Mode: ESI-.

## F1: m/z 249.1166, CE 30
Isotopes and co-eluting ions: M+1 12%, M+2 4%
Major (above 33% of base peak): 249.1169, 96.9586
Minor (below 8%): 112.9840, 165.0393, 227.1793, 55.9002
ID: Ranked ion formulas (unconfirmed): C11H21O4S- 0.19. Eluted at 12.0 min.

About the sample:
Source: Mus musculus
Acquired on: Thermo Q Exactive Orbitrap
Study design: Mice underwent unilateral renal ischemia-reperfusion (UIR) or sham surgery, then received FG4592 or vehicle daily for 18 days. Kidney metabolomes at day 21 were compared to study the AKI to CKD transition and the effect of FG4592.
Method: negative mode
Material: kidney
Strain: C57BL/6
Treatment: unilateral ischemia-reperfusion (UIR)
Time: day 21 after surgery
Data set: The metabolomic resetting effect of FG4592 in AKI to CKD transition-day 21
